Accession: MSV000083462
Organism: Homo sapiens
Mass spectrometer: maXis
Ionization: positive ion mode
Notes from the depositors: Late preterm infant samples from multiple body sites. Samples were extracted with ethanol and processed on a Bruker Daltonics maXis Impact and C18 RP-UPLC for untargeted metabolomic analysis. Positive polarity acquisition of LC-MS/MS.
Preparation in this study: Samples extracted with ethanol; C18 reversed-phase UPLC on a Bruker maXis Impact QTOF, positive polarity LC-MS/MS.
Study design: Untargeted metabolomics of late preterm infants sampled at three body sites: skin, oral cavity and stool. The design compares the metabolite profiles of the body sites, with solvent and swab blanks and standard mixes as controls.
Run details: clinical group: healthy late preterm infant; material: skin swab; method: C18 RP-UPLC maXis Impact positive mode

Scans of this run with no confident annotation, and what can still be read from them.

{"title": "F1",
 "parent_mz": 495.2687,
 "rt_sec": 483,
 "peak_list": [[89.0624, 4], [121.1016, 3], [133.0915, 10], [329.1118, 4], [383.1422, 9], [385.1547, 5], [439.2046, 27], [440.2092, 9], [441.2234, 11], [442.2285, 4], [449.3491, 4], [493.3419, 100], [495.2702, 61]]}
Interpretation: Tentative composition C30H40O4P+. A better scan would help confirm this.

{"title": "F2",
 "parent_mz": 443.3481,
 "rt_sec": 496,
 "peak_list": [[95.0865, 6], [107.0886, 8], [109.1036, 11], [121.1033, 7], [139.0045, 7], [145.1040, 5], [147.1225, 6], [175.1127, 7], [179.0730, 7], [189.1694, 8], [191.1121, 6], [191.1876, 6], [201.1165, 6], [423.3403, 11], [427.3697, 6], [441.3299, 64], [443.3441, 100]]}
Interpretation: Mass differences fit HF to 423.3403. Small ions: 147.1225 C5H15N4O+, 95.0865 C7H11+.

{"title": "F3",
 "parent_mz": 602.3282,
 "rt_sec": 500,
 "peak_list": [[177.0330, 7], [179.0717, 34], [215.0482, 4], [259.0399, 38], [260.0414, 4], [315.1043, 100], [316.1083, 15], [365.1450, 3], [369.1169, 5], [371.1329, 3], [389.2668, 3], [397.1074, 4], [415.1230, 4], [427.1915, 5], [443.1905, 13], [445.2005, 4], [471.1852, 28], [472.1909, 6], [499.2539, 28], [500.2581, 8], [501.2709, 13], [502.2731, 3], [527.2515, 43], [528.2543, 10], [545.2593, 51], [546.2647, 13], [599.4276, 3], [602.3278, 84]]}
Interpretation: Candidate ion formulas, none certain: C40H44NO4+ (95% of fragment height).

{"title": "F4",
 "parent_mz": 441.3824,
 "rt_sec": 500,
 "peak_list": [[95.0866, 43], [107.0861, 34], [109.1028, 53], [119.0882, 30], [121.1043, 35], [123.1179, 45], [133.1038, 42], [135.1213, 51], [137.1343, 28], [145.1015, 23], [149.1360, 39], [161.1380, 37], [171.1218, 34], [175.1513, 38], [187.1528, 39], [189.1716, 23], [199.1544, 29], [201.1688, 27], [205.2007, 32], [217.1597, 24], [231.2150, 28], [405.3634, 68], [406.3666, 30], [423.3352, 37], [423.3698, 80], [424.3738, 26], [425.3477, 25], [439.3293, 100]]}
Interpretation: Mass differences fit H2O to 423.3698. Small ions: 123.1179 C9H15+, 107.0861 C8H11+, 95.0866 C7H11+.

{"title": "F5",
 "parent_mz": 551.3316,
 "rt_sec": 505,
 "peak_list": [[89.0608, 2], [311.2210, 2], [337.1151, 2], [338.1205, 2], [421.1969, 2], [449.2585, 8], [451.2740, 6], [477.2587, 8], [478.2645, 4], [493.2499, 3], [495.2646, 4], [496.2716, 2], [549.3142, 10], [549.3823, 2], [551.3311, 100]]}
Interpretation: Tentative composition C33H44FN2O4+. A better scan would help confirm this.
Structure candidates for C33H43FN2O4 [M+H]+, most likely first: Cc1nc2c(cc(C3CCC(C)(C)CC3)n2C)c(-c2cc(F)c3c(c2C)CCCO3)c1C(OC(C)(C)C)C(=O)O, p=0.27; something else, p=0.73
Assigned peaks: 311.2210 C18H31O4+; 337.1151 C19H17N2O4+; 338.1205 C20H17FNO3+; 493.2499 C29H34FN2O4+; 495.2646 C29H36FN2O4+; 551.3311 C33H44FN2O4+ (precursor)

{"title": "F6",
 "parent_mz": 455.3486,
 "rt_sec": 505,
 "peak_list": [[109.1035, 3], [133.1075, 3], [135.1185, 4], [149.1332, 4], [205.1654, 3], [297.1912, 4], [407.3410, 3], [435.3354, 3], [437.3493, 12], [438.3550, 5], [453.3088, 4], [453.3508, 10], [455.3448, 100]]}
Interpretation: Tentative composition C30H47O3+. A better scan would help confirm this.

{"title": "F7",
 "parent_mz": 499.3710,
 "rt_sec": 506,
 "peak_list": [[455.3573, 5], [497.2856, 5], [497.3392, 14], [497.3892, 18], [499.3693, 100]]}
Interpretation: Tentative composition C30H52NaO4+. A better scan would help confirm this.

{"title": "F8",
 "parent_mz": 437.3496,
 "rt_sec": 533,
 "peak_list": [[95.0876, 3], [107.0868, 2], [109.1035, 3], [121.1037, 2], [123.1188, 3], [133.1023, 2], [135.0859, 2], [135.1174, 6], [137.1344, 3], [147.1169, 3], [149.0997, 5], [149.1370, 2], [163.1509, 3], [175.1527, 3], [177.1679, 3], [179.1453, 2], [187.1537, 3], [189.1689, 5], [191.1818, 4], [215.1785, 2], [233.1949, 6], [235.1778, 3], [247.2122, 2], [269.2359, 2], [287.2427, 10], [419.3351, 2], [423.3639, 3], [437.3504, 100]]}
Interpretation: Candidate ion formulas, none certain: C24H45N4O3+ (54% of fragment height). Mass differences fit H2O to 419.3351. Small ions: 135.1174 C10H15+, 107.0868 C8H11+.

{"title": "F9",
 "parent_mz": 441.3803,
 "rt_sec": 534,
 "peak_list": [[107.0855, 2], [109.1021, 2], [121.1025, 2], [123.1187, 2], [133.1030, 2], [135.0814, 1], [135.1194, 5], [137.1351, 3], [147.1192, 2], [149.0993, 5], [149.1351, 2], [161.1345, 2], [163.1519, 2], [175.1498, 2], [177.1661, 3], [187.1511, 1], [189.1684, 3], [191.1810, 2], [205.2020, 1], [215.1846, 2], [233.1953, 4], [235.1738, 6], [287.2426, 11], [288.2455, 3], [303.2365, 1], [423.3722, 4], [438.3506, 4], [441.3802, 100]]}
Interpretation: Small ions: 121.1025 C9H13+, 109.1021 C8H13+.

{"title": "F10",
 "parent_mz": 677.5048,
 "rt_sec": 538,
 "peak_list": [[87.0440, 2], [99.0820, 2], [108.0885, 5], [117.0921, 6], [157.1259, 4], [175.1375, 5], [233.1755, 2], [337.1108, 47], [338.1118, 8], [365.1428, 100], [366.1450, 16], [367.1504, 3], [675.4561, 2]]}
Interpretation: Tentative composition C37H70N2NaO7+. A better scan would help confirm this.
Structure candidates for C37H70N2O7 [M+Na]+, most likely first: CC(C)CCCCCCCCCCCC(=O)OC(CCCCCCCCCCCC(C)C)CC(=O)NCC(=O)NC(CO)C(=O)O, p=0.31; something else, p=0.69
Assigned peaks: 117.0921 C6H13O2+

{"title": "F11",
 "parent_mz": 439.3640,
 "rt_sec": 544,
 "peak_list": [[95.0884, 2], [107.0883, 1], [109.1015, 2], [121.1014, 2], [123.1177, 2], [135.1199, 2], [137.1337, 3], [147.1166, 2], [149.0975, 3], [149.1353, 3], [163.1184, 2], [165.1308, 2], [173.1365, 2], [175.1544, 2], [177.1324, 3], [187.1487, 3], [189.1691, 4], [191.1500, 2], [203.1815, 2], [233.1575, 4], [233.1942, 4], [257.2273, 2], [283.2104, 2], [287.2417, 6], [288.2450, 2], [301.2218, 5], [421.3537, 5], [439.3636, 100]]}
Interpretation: Candidate ion formulas, none certain: C24H47N4O3+ (77% of fragment height). If right, neutral C24H46N4O3, [M+H]+. Under C24H47N4O3+: assigned ions: 421.3537 C24H45N4O2+, 301.2218 C14H29N4O3+, 287.2417 C14H31N4O2+, 283.2104 C14H27N4O2+, 233.1942 C10H25N4O2+, 233.1575 C9H21N4O3+, 191.1500 C7H19N4O2+, 189.1691 C8H21N4O+, 187.1487 C14H19+, 177.1324 C6H17N4O2+, 175.1544 C7H19N4O+, 163.1184 C5H15N4O2+, 147.1166 C11H15+, 137.1337 C10H17+, 123.1177 C9H15+, 121.1014 C9H13+, 109.1015 C8H13+. Mass differences fit H2O to 421.3537.

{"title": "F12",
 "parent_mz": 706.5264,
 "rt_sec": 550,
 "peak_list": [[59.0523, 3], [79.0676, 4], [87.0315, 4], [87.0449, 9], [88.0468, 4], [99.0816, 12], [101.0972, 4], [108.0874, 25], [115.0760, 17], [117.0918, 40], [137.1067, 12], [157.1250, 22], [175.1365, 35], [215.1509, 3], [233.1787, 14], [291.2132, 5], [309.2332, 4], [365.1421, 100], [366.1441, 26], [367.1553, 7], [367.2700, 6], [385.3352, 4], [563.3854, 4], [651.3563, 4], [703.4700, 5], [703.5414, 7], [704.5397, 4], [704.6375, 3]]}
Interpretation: Tentative composition C41H73NO6P+. Another ion of the same compound would help confirm this.

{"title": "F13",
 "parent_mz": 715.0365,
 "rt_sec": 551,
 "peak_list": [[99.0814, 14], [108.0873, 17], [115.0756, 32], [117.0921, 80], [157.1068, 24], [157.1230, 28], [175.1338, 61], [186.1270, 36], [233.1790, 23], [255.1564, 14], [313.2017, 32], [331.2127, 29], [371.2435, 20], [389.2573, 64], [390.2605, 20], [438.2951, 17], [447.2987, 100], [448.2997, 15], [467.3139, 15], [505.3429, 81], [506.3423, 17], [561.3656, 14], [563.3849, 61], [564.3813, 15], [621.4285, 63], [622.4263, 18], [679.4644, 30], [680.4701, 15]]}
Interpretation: Small ions: 117.0921 C6H13O2+.

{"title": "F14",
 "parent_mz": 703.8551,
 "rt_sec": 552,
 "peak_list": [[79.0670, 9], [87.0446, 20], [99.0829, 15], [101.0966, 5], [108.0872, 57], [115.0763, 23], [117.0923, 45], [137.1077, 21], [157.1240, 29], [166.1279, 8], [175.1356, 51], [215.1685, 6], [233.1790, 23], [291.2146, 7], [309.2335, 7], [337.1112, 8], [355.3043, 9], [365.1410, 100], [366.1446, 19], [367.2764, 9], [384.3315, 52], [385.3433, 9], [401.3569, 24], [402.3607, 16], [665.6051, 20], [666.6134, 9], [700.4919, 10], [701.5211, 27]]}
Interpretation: Small ions: 137.1077 C8H13N2+, 117.0923 C6H13O2+, 87.0446 C4H7O2+.

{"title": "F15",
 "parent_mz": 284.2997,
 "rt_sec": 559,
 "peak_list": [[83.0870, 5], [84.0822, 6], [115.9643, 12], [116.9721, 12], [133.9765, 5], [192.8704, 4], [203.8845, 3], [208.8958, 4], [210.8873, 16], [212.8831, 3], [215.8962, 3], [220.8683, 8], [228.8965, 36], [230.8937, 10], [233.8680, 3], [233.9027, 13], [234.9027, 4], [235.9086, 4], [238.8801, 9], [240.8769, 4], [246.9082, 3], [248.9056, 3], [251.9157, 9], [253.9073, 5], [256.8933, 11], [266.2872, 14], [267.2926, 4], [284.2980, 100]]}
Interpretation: Likely inorganic or metal-containing ion.

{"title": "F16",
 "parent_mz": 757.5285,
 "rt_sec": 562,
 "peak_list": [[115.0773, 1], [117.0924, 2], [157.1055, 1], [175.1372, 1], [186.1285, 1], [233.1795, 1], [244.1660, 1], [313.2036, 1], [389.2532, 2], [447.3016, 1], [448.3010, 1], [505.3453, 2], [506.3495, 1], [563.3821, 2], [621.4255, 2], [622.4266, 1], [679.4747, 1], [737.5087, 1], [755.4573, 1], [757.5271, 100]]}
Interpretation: Tentative composition C42H75N2NaO6P+. Another ion of the same compound would help confirm this.
Assigned peaks: 117.0924 C6H13O2+; 186.1285 C13H16N+; 679.4747 C36H69N2NaO6P+; 757.5271 C42H75N2NaO6P+ (precursor)

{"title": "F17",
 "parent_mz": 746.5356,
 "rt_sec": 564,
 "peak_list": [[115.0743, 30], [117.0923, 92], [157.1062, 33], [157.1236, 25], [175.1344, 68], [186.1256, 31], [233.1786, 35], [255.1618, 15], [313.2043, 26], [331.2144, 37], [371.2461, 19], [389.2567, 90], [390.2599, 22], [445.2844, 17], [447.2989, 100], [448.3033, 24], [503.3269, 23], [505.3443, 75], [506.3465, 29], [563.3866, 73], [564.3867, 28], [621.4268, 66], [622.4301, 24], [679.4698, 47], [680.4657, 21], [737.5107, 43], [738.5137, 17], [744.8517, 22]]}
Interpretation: Small ions: 157.1236 C9H17O2+, 117.0923 C6H13O2+.

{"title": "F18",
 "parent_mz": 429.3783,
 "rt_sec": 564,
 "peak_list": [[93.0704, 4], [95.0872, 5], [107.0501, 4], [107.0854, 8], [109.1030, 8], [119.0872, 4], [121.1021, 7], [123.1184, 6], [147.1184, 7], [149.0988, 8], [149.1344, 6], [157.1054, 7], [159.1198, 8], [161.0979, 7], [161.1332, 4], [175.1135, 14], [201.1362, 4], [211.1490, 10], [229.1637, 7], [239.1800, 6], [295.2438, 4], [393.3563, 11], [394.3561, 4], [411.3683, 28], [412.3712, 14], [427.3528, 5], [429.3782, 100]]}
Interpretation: Mass differences fit H2O to 411.3683, 2 H2O to 393.3563. Small ions: 121.1021 C9H13+, 93.0704 C7H9+.

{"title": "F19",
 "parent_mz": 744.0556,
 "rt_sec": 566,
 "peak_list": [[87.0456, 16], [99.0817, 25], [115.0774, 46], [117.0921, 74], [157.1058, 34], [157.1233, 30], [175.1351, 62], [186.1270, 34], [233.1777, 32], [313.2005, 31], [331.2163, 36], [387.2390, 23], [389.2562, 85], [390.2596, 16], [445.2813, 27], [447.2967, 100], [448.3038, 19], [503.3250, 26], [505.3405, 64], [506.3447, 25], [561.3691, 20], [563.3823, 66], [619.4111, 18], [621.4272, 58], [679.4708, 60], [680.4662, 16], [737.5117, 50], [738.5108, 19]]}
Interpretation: Small ions: 157.1233 C9H17O2+, 117.0921 C6H13O2+, 99.0817 C6H11O+, 87.0456 C4H7O2+.
